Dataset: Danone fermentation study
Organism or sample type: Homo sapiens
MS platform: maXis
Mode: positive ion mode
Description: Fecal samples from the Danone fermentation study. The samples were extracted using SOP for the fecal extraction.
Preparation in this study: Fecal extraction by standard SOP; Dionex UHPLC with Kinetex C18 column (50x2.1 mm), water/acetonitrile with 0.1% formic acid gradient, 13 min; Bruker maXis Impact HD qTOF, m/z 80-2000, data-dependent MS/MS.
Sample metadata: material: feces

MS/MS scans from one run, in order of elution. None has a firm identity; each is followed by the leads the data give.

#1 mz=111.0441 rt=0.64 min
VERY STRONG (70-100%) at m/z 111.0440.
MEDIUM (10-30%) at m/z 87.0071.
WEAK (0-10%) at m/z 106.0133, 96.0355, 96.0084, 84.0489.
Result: Ion formula probably C6H7O2+. This scan alone may not settle the call.

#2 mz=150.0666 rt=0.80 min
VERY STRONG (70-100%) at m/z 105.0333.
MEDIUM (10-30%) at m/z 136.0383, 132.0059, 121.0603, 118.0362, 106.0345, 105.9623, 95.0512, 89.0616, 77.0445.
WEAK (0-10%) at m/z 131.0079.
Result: Ion formula probably C7H8N3O+. This scan alone may not settle the call.

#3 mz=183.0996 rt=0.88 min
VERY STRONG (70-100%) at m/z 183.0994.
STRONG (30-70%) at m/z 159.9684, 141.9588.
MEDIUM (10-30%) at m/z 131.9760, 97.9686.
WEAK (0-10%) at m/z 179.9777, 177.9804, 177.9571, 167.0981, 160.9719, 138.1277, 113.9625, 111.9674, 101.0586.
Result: Reads as inorganic or metal-containing ion.

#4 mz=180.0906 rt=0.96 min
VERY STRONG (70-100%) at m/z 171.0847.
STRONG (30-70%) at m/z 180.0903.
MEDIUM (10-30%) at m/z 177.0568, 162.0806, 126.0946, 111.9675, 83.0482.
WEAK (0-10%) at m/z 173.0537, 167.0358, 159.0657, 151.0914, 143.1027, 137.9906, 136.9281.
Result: Mass differences fit H2O to 162.0806. No formula scored well. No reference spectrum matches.

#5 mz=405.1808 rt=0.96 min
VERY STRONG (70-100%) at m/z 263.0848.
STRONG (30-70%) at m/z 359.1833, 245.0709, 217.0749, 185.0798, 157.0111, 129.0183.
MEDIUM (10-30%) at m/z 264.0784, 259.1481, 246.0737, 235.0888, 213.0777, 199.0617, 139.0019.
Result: Ion formula probably C24H25N2O4+. This scan alone may not settle the call.
Peaks: 129.0183 = C5H5O4+; 213.0777 = C13H11NO2+•; 217.0749 = C12H11NO3+•; 245.0709 = C16H9N2O+ loss of C8H16O3; 259.1481 = C20H19+ loss of C4H6N2O4; 263.0848 = C21H11+ loss of C3H14N2O4; 264.0784 = C17H12O3+•

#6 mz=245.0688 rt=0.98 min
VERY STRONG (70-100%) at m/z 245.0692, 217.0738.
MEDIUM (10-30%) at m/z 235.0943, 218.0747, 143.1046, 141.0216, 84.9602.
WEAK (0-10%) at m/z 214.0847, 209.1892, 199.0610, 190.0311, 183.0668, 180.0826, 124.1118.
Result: Reads as metal adduct ion. This scan alone may not settle the call.

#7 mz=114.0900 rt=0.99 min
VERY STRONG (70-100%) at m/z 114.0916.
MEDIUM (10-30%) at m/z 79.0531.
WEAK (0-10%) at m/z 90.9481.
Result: Ion formula probably C6H12NO+.

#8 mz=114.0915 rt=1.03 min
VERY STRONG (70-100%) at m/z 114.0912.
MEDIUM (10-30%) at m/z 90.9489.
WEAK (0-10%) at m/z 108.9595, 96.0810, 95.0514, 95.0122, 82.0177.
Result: Ion C6H12NO+, likely [M+H]+ of C6H11NO; structure open.

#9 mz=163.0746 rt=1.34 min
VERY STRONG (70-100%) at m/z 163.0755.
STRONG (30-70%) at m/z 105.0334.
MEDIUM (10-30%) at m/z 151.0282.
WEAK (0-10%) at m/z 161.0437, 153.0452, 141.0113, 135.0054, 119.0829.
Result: Ion formula probably C10H11O2+. This scan alone may not settle the call.
Peaks: 105.0334 = C7H5O+ loss of C3H6O; 163.0755 = C10H11O2+ precursor
Ranked candidates: Allyl benzoate, C=CCOC(=O)c1ccccc1 as [M+H]+: 30%; Benzoylacetone, CC(=O)CC(=O)c1ccccc1 as [M+H]+: 9%; 3-hydroxypropyl benzoate, O=C(OCCCO)c1ccccc1 as [M+H-H2O]+: 5%; none of these: 56%

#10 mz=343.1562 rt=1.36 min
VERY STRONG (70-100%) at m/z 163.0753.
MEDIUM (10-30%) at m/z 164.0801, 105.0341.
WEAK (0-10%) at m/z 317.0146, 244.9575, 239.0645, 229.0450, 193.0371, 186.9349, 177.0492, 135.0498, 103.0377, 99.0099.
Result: Likely Di(propylene glycol) dibenzoate, CC(COCC(C)OC(=O)c1ccccc1)OC(=O)c1ccccc1 (C20H22O5, [M+H]+). This scan alone may not settle the call.
Peaks: 105.0341 = C7H5O+ benzoyl; 163.0753 = C10H11O2+ (piece *CC(C)OC(=O)c1ccccc1)
Ranked candidates for C20H22O5 [M+H]+: Di(propylene glycol) dibenzoate, CC(COCC(C)OC(=O)c1ccccc1)OC(=O)c1ccccc1: 72%; 2-(2-benzoyloxypropoxy)propyl benzoate, CC(COC(=O)c1ccccc1)OCC(C)OC(=O)c1ccccc1: 5%; none of these: 23%

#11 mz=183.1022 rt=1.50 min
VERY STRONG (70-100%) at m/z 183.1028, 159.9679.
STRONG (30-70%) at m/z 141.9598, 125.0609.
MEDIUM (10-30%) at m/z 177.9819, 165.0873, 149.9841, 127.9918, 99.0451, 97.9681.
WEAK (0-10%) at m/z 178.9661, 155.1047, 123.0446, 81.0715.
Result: The ion is C10H15O3+. This scan alone may not settle the call. Much of the strong signal is not assigned to this ion.

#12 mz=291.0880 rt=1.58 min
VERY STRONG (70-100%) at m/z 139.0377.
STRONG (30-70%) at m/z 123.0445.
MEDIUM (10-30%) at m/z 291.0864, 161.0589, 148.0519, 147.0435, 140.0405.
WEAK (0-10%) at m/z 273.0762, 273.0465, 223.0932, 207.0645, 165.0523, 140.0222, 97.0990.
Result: Likely epicatechin, Oc1cc(O)c2c(c1)OC(c1ccc(O)c(O)c1)C(O)C2 (C15H14O6, [M+H]+).

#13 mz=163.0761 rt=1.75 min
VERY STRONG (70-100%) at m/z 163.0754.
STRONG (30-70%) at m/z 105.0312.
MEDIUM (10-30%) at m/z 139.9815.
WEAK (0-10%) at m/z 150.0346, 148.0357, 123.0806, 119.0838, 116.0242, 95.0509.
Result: The ion is C10H11O2+. This scan alone may not settle the call.

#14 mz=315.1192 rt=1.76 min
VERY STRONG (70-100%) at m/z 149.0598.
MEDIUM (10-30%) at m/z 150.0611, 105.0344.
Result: Ranked ion formulas (unconfirmed): C13H19N2O7+ 0.36. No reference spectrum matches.

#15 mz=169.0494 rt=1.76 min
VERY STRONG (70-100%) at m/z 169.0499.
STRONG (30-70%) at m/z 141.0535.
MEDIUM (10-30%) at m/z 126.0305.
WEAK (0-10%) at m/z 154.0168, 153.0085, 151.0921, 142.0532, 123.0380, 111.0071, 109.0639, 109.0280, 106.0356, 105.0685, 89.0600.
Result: Ion C8H9O4+, likely [M+H]+ of C8H8O4; structure open.

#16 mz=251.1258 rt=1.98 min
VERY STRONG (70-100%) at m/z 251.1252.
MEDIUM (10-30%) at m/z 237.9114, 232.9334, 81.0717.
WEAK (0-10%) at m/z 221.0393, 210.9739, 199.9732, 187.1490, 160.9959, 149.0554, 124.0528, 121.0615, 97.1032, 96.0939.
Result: Ion formula probably C12H20NaO4+. This scan alone may not settle the call.

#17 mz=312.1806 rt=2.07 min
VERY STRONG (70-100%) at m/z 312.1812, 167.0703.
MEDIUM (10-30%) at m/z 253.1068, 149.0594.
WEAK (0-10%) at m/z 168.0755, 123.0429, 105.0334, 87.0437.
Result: Ion C16H26NO5+, likely [M]+ of C16H26NO5; structure open.
Peaks: 87.0437 = C4H7O2+; 105.0334 = C7H5O+; 149.0594 = C9H9O2+ loss of C7H17NO3; 167.0703 = C9H11O3+ loss of C7H15NO2; 253.1068 = C13H17O5+ loss of C3H9N; 312.1812 = C16H26NO5+ precursor
Ranked candidates for C16H26NO5 [M]+: COc1cc(CCC(=O)OCC[N+](C)(C)C)cc(OC)c1O (in silico): 16%; none of these: 84%

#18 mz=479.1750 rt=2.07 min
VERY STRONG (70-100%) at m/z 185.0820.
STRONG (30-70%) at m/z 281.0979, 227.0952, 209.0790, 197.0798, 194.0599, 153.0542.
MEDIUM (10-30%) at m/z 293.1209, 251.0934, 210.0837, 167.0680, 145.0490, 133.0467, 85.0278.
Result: [M+H]+ of C20H30O13; a weak lead is Kelampayoside A, COc1cc(OC2OC(COC3OCC(O)(CO)C3O)C(O)C(O)C2O)cc(OC)c1OC or something close to it.

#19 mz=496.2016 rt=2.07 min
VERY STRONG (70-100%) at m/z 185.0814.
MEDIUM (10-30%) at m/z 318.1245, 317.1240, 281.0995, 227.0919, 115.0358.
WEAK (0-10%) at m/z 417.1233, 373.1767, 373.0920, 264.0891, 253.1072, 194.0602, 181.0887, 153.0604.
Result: [M+NH4]+ of C20H30O13; a weak lead is COc1cc(OC2OC(COC3OCC(O)C(O)C3O)C(O)C(O)C2O)cc(OC)c1OC or something close to it.
Peaks: 185.0814 = C9H13O4+; 194.0602 = C13H8NO+; 227.0919 = C11H15O5+; 253.1072 = C13H17O5+; 317.1240 = C14H21O8+ loss of C6H13NO5

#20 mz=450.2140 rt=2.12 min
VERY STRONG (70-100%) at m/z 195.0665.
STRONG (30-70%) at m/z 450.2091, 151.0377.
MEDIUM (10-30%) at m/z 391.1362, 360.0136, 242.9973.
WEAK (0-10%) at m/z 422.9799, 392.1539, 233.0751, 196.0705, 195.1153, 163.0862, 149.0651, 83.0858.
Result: Ion formula probably C24H28N5O4+.
Peaks: 83.0858 = C6H11+; 151.0377 = C6H5N3O2+•; 163.0862 = C9H11N2O+; 450.2091 = C24H28N5O4+ precursor

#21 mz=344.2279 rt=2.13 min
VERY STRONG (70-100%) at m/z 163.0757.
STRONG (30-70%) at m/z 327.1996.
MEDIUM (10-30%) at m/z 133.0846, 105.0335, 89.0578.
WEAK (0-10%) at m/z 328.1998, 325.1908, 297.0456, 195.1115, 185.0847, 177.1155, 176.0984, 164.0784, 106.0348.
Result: Tentatively heptaethylene glycol, OCCOCCOCCOCCOCCOCCOCCO (C14H30O8, [M+NH4]+). This scan alone may not settle the call.
Peaks: 105.0335 = C7H5O+; 163.0757 = C10H11O2+ loss of C4H23NO6
Ranked candidates for C14H30O8 [M+NH4]+: heptaethylene glycol, OCCOCCOCCOCCOCCOCCOCCO: 52%; none of these: 48%

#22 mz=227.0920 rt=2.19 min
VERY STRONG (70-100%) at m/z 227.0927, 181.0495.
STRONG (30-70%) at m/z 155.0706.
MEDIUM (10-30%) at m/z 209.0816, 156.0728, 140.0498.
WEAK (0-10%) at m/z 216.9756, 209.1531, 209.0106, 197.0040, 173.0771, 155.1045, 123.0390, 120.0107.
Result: Ion C11H15O5+, likely [M+H]+ of C11H14O5; structure open.
Peaks: 155.0706 = C8H11O3+ loss of C3H4O2; 181.0495 = C9H9O4+ loss of C2H6O; 209.0816 = C11H13O4+ loss of H2O; 227.0927 = C11H15O5+ precursor
Ranked candidates for C11H14O5 [M+H]+: COc1cc(C(=O)CCO)cc(OC)c1O: 32%; none of these: 68%

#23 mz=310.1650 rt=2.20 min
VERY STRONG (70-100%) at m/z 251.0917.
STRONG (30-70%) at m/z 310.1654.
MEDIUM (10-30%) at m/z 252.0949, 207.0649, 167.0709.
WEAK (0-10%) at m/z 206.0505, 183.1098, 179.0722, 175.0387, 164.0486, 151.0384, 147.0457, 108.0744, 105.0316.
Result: The ion is C16H24NO5+. This scan alone may not settle the call.
Peaks: 167.0709 = C9H11O3+ loss of C7H13NO2; 207.0649 = C11H11O4+ loss of C5H13NO; 251.0917 = C13H15O5+ loss of C3H9N; 310.1654 = C16H24NO5+ precursor

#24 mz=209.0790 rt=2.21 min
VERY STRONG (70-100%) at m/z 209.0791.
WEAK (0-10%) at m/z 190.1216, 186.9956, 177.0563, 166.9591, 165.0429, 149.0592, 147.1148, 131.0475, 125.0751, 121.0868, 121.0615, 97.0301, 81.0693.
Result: Ion formula probably C9H14NaO4+. This scan alone may not settle the call.

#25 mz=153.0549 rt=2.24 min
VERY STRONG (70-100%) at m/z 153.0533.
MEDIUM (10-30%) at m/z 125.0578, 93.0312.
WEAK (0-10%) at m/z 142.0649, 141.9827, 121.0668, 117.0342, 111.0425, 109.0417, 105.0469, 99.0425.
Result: Mass differences fit 2 H2O to 117.0342. No formula scored well. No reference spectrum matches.

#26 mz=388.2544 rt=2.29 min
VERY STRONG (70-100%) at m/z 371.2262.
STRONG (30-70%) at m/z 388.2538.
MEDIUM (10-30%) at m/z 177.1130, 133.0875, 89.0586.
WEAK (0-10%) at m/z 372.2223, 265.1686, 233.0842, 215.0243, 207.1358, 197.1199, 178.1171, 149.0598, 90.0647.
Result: Tentatively Octaethylene glycol, OCCOCCOCCOCCOCCOCCOCCOCCO (C16H34O9, [M+NH4]+).
Peaks: 149.0598 = C9H9O2+; 177.1130 = C8H17O4+; 371.2262 = C16H35O9+ loss of NH3; 372.2223 = C15H34NO9+ loss of CH4; 388.2538 = C16H38NO9+ precursor
Ranked candidates for C16H34O9 [M+NH4]+: Octaethylene glycol, OCCOCCOCCOCCOCCOCCOCCOCCO: 63%; none of these: 37%

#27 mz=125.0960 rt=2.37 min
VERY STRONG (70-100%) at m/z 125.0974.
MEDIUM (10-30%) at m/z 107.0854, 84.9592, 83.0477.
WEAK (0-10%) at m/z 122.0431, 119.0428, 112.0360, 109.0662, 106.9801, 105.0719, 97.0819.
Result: The ion is C8H13O+. This scan alone may not settle the call.

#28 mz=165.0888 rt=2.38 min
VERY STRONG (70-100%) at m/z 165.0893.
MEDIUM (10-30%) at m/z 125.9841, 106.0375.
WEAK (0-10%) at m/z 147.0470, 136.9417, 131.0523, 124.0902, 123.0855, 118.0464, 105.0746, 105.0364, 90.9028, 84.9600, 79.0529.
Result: Ion formula probably C8H14NaO2+. This scan alone may not settle the call.

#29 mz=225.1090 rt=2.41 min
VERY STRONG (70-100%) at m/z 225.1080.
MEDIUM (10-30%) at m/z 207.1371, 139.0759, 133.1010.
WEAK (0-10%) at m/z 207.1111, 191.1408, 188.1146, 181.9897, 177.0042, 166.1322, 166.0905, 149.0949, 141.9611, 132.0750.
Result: No formula scored well. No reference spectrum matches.
